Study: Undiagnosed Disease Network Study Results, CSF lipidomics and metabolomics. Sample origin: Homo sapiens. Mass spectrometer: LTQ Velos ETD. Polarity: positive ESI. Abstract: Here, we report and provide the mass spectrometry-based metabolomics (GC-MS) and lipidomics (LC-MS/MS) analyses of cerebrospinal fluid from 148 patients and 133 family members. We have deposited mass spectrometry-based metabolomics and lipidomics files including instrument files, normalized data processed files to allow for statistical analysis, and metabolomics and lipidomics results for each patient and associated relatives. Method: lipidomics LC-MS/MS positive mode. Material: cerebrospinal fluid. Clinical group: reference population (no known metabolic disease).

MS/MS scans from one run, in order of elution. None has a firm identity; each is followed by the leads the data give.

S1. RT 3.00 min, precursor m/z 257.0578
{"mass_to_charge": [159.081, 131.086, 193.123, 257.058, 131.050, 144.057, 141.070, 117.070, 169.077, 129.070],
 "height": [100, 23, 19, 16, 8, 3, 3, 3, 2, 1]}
Precursor loses H3PO4 to 159.081. Tentative formulas, best first: C11H14O5P+ 0.56; C12H14ClO4+ 0.33; C13H14KO3+ 0.10. If right, neutral C11H13O5P, [M+H]+. If C11H14O5P+: assigned ions: 159.081 C11H11O+, 131.086 C10H11+, 131.050 C9H7O+.

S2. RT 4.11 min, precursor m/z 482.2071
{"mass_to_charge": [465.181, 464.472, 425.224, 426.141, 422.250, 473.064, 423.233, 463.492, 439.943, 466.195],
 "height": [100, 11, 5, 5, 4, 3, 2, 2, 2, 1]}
Precursor loses NH3 to 465.181. Tentative formulas, best first: C29H28N3O4+ 0.51.

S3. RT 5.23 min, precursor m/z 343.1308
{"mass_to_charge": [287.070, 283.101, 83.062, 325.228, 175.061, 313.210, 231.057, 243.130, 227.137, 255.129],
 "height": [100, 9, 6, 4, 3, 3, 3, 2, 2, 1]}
Precursor loses C4H8 to 287.070. Tentative formulas, best first: C16H24O6P+ 0.25.

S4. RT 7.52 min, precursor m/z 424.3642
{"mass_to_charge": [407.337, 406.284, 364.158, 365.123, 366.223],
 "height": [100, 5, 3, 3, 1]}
Ion formula probably C22H50NO6+.
Fragment ions: m/z 407.337 C22H47O6+ (loss of NH3)

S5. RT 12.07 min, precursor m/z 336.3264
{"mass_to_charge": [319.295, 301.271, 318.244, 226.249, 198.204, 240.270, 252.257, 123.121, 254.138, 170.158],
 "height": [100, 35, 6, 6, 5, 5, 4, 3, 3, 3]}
Ion formula C22H42NO+; adduct and structure open. This scan alone may not settle the call.

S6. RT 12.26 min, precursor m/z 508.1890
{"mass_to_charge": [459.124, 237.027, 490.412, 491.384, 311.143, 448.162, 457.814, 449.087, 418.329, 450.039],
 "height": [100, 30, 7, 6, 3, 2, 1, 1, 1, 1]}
Tentative formulas, best first: C28H31NO6P+ 0.15.

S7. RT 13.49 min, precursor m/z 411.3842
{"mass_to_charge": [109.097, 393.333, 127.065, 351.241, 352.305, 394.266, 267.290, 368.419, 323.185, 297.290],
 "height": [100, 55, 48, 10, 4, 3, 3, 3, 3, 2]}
Ion formula C26H51O3+; adduct and structure open. This scan alone may not settle the call. Some main peaks are unassigned, so the spectrum may be mixed.

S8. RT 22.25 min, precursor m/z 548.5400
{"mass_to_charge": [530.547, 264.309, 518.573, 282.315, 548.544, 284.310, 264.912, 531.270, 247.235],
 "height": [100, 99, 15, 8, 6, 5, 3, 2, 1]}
Ion formula C36H70NO2+; adduct and structure open. This scan alone may not settle the call. Some main peaks are unassigned, so the spectrum may be mixed.

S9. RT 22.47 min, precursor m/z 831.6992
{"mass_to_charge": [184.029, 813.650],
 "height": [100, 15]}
C47H96N2O7P+; most likely C47H95N2O7P as [M+H]+. No structure assigned. This scan alone may not settle the call.
Fragment ions: m/z 184.029 C8H9O3P+•
